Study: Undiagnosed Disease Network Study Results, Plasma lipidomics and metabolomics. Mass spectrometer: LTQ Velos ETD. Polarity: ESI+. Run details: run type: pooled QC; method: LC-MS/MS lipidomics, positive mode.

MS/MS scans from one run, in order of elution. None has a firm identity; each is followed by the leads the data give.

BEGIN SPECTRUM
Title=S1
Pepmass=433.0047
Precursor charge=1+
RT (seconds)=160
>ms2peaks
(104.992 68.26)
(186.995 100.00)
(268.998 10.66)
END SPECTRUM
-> Likely salt cluster ion: C10H15O10Na6+. Estimated probability 0.87.

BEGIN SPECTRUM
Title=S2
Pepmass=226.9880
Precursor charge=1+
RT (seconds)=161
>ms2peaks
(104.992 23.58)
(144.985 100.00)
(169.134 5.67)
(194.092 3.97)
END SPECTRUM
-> Likely salt cluster ion: C4H7O5Na4+. Estimated probability 0.97.

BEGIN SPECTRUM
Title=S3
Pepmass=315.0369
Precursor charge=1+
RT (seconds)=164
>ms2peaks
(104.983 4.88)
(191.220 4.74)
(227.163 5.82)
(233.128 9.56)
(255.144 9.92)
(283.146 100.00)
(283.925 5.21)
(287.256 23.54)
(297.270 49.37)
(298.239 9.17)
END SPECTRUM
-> Likely inorganic or metal-containing ion. This scan alone may not settle the call. Estimated probability 0.78.

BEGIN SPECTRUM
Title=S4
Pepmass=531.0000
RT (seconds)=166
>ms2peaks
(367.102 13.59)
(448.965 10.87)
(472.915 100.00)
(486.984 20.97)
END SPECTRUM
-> Likely inorganic or metal-containing ion. This scan alone may not settle the call. Estimated probability 0.78.

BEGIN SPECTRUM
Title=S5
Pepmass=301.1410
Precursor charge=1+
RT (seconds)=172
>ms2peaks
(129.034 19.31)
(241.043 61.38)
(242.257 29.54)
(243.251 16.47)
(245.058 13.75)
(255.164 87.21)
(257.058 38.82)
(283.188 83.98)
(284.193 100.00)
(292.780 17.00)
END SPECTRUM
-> Best ion formula, uncertain: C16H22NaO4+. This scan alone may not settle the call. Some main peaks are unassigned, so the spectrum may be mixed.

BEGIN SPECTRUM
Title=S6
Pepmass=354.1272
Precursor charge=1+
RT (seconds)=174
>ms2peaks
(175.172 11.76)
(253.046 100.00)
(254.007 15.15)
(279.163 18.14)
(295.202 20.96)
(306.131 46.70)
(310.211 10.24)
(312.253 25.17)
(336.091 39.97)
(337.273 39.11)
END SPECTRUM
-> Best ion formula, uncertain: C19H20N3O2S+. This scan alone may not settle the call. Some main peaks are unassigned, so the spectrum may be mixed.

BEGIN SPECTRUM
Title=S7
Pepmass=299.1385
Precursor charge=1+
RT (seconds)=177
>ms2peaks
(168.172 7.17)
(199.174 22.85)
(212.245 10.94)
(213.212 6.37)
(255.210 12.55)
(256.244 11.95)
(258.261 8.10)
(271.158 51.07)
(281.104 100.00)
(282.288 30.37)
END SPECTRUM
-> Best ion formula, uncertain: C17H19N2O3+.

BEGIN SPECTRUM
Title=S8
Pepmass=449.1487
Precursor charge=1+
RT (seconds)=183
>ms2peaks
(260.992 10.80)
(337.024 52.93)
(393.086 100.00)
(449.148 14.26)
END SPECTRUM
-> Losses from the precursor: C4H8 to 393.086. Ranked ion formulas (unconfirmed): C19H31O8P2+ (score 0.26, explains 94%).

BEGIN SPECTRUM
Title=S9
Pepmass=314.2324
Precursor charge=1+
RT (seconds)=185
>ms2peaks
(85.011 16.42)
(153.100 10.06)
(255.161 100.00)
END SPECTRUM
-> Best ion formula, uncertain: C17H32NO4+. This scan alone may not settle the call.

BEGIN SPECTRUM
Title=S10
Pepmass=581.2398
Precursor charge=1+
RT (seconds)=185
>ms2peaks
(241.097 26.59) = C14H13N2O2+
(253.097 100.00) = C15H13N2O2+
(283.108 98.88) = C16H15N2O3+
(295.107 78.37) = C17H15N2O3+
(297.123 39.65) = C17H17N2O3+
(430.176 21.64) = C25H24N3O4+
(463.212 24.16)
(522.226 31.01)
(537.249 36.08) = C32H33N4O4+
(581.238 88.72) = precursor
END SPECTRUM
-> Ion C33H33N4O6+, likely [M+H]+ of C33H32N4O6; structure open. Likely class: Tetrapyrroles and derivatives. Estimated probability 0.74.
Candidates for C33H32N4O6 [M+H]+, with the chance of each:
C#CC1=C(C)C(=O)NC1=Cc1[nH]c(C=C2N=C(C=C3NC(=O)C(C=C)=C3C)C(C)=C2CCC(=O)O)c(CCC(=O)O)c1C (in silico) 7%
C=CC1=C(C)C(=Cc2[nH]c(C=C3NC(=O)C(C=CC(=O)O)=C3C)c(C)c2C=C)N=C1C=C1NC(=O)C(CCC(=O)O)=C1C (in silico) 3%
none of these 90%

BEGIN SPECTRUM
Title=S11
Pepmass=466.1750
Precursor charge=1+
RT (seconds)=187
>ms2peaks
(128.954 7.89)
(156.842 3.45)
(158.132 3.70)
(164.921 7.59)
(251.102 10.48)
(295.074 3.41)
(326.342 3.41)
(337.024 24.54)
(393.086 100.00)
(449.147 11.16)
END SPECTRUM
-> No annotation.

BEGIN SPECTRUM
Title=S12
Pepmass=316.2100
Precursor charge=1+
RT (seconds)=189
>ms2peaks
(102.091 1.87) = C5H12NO+
(123.117 1.26)
(159.065 2.39) = C7H11O4+
(176.092 12.96) = C7H14NO4+
(216.123 39.26) = C10H18NO4+
(256.163 1.39)
(260.149 1.61) = C12H22NO5+
(316.212 100.00) = precursor
END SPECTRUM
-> [M+H]+ of C16H29NO5; best candidate, uncertain: COC(=O)CCC(=O)OCCN1C(C)(C)CC(O)CC1(C)C. Estimated probability 0.64.
Candidates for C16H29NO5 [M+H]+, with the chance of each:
COC(=O)CCC(=O)OCCN1C(C)(C)CC(O)CC1(C)C 64%
C=C(CC(=O)OC)OOCCN1C(C)(C)CC(O)CC1(C)C 6%
COC(=O)CCC(=O)OCCN1C(C)(C)CCC(O)C1(C)C 3%
none of these 27%

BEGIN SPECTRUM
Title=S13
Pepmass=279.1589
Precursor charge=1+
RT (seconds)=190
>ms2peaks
(95.086 3.95)
(109.101 3.09)
(123.117 3.09)
(149.023 100.00) = C8H5O3+
(220.970 3.11)
(262.182 3.51)
END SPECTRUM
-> Ion C16H23O4+, likely [M+H]+ of C16H22O4; structure open. Likely class: Benzene and substituted derivatives. Estimated probability 0.94.
Candidates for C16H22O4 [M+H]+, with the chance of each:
Dibutyl phthalate, CCCCOC(=O)c1ccccc1C(=O)OCCCC 30%
Diisobutyl phthalate, CC(C)COC(=O)c1ccccc1C(=O)OCC(C)C 11%
MEHP, CCCCC(CC)COC(=O)c1ccccc1C(=O)O 8%
Octyl hydrogen phthalate, CCCCCCCCOC(=O)c1ccccc1C(=O)O 5%
none of these 46%

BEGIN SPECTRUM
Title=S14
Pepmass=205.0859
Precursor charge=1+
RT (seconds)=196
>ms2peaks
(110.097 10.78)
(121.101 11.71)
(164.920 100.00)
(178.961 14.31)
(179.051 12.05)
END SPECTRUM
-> Best ion formula, uncertain: C12H13O3+. This scan alone may not settle the call.

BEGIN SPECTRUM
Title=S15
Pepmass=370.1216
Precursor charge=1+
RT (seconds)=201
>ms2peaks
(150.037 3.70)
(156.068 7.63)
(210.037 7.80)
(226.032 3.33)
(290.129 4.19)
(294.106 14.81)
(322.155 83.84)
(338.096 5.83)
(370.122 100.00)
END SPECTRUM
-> Ranked ion formulas (unconfirmed): C16H21FN3O4S+ (score 0.76, explains 98%); C19H20N3O3S+ (score 0.24, explains 98%). The first would be C16H20FN3O4S as [M+H]+. If C16H21FN3O4S+: fragments: 338.096 C15H17FN3O3S+, 322.155 C16H21FN3O3+, 294.106 C14H17FN3OS+, 290.129 C15H17FN3O2+, 150.037 C8H8NS+.

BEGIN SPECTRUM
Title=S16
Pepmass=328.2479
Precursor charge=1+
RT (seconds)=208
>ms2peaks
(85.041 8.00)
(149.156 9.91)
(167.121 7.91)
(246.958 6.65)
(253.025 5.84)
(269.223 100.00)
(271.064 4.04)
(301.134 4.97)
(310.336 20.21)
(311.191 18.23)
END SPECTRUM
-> Ion formula C18H34NO4+; adduct and structure open. This scan alone may not settle the call. Some main peaks are unassigned, so the spectrum may be mixed.

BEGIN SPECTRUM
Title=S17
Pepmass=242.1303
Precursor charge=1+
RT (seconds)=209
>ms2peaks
(168.057 100.00) = C9H11ClN+
(186.068 39.50) = C9H13ClNO+
END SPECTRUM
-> Likely threo-Dihydrobupropion, CC(NC(C)(C)C)C(O)c1cccc(Cl)c1 (C13H20ClNO, [M+H]+). Likely class: Benzene and substituted derivatives. Estimated probability 0.74.
Candidates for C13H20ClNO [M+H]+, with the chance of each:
threo-Dihydrobupropion, CC(NC(C)(C)C)C(O)c1cccc(Cl)c1 74%
2-[tert-butyl(methyl)amino]-1-(2-chlorophenyl)ethanol, CN(CC(O)c1ccccc1Cl)C(C)(C)C (in silico) 3%
none of these 23%

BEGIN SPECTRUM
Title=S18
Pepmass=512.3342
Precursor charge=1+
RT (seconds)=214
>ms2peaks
(104.107 29.57) = C5H14NO+
(184.073 100.00) = C5H15NO4P+
(494.324 8.57) = C24H49NO7P+
(512.335 29.15) = precursor
END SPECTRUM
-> A weak lead: LPC 16:0;O, C24H50NO8P, [M+H]+. Estimated probability 0.99.

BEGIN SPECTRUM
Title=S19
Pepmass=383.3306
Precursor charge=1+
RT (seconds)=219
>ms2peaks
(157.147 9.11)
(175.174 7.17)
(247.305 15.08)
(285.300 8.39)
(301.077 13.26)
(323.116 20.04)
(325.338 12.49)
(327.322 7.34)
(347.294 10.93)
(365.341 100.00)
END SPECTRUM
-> Best ion formula, uncertain: C27H43O+. This scan alone may not settle the call. Some main peaks are unassigned, so the spectrum may be mixed.

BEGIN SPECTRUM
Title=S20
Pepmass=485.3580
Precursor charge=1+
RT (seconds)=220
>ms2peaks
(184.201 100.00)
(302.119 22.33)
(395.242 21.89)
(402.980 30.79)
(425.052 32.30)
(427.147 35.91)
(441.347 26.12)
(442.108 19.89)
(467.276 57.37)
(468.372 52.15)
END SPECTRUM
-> Best ion formula, uncertain: C26H49N2O6+. This scan alone may not settle the call. Some main peaks are unassigned, so the spectrum may be mixed.

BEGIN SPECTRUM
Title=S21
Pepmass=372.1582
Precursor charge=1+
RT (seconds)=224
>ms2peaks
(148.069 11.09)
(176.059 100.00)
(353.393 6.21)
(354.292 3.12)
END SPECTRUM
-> Best ion formula, uncertain: C16H26N3O5S+. This scan alone may not settle the call.

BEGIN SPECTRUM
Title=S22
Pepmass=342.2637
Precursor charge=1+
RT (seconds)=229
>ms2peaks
(85.085 14.97)
(163.147 8.11) = C12H19+
(283.227 100.00) = C17H31O3+
END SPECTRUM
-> Best ion formula, uncertain: C19H36NO4+. Estimated probability 0.83.

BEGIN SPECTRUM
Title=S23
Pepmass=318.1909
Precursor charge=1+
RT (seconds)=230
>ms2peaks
(113.123 31.35)
(258.040 3.24)
(259.060 3.34)
(272.174 3.89)
(283.040 3.55)
(300.112 19.74)
(301.163 100.00) = C15H25O6+
END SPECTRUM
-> Best ion formula, uncertain: C15H28NO6+. This scan alone may not settle the call. Estimated probability 0.82.

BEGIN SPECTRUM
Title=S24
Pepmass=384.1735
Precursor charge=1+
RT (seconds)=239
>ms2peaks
(163.128 3.35)
(241.011 3.92)
(253.042 100.00) = C14H9N2OS+
(254.153 5.46) = C17H20NO+
(297.266 4.09)
(352.280 3.58)
(365.271 14.16)
(366.225 16.15)
(367.294 3.55)
END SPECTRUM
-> Ion C21H26N3O2S+, likely [M+H]+ of C21H25N3O2S; structure open. Estimated probability 0.76.

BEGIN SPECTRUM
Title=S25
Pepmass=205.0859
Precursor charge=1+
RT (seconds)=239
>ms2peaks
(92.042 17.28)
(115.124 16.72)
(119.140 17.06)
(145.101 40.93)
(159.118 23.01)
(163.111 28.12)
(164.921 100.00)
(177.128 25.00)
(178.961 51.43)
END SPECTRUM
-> Best ion formula, uncertain: C12H13O3+. This scan alone may not settle the call.

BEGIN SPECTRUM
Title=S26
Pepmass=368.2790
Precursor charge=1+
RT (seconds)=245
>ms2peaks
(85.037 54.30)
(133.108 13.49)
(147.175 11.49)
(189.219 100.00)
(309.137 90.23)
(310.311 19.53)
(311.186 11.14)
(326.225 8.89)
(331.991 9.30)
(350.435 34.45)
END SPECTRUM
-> Best ion formula, uncertain: C21H38NO4+. This scan alone may not settle the call. Some main peaks are unassigned, so the spectrum may be mixed.

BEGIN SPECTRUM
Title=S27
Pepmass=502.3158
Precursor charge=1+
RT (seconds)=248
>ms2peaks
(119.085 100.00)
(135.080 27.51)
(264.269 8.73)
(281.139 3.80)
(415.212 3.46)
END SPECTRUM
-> Ranked ion formulas (unconfirmed): C29H44NO6+ (score 0.83, explains 97%). If C29H44NO6+: fragment formulas: 264.269 C18H34N+, 135.080 C9H11O+, 119.085 C9H11+.

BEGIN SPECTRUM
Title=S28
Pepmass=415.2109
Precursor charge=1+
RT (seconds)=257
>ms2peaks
(91.068 4.24)
(119.049 100.00) = C8H7O+
(127.069 6.14)
(133.028 4.37) = C8H5O2+
(277.123 6.19)
(279.124 3.48)
(295.065 18.74)
(355.037 3.73)
(357.138 15.54)
(397.281 15.44)
END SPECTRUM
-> Best ion formula, uncertain: C24H31O6+. Estimated probability 0.53.
Candidates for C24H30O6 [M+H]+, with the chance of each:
Cc1cccc(C(=O)OOC(C)(C)CCC(C)(C)OOC(=O)c2cccc(C)c2)c1 15%
none of these 85%

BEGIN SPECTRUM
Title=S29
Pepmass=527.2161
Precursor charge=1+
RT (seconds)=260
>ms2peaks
(101.059 3.71)
(127.015 61.62) = C2H8O4P+
(179.047 11.60) = C6H12O4P+
(189.031 20.86) = C7H10O4P+
(197.057 18.37) = C6H14O5P+
(227.068 100.00) = C7H16O6P+
(241.063 23.38) = C11H14O4P+
(245.094 53.61) = C11H18O4P+
(401.209 92.58) = C20H34O6P+
(527.217 4.90) = precursor
END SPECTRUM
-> Ion C22H41O10P2+, likely [M+H]+ of C22H40O10P2; structure open. Estimated probability 0.81.
Candidates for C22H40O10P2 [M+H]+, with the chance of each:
COP(=O)(OC)OCC(CO)(CO)COP(=O)(OC)Oc1ccc(C(C)(C)C)cc1C(C)(C)C (in silico) 14%
none of these 86%

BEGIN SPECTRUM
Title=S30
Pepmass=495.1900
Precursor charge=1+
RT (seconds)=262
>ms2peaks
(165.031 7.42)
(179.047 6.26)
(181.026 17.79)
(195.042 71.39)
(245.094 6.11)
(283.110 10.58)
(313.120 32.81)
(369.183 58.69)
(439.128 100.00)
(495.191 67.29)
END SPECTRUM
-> Losses from the precursor: C4H8 to 439.128. Ranked ion formulas (unconfirmed): C21H37O9P2+ (score 0.79, explains 100%). The first would be C21H36O9P2 as [M+H]+. If C21H37O9P2+: assigned ions: 439.128 C17H29O9P2+, 369.183 C19H30O5P+, 313.120 C15H22O5P+, 283.110 C14H20O4P+, 245.094 C11H18O4P+, 195.042 C6H12O5P+, 181.026 C5H10O5P+, 179.047 C6H12O4P+, 165.031 C5H10O4P+.

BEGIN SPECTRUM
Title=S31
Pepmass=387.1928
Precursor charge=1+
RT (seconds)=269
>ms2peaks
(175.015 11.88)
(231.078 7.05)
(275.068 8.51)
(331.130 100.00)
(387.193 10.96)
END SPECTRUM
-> Losses from the precursor: C4H8 to 331.130. Ranked ion formulas (unconfirmed): C19H32O6P+ (score 0.20, explains 100%).

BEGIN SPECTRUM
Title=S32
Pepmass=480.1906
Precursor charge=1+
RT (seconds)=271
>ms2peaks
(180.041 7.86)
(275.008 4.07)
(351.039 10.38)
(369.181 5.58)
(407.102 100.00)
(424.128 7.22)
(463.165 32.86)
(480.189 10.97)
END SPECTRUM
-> Losses from the precursor: NH3 to 463.165.

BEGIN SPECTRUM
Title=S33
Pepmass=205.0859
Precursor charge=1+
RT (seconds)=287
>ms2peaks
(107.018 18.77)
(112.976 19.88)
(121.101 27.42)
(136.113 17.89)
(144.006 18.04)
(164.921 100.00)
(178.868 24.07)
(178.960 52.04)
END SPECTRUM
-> Likely inorganic or metal-containing ion. This scan alone may not settle the call. Estimated probability 0.78.

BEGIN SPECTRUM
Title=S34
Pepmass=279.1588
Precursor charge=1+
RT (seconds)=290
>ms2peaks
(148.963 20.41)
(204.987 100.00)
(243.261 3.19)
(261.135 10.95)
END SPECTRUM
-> Ion formula C16H23O4+; adduct and structure open. This scan alone may not settle the call. Some main peaks are unassigned, so the spectrum may be mixed.
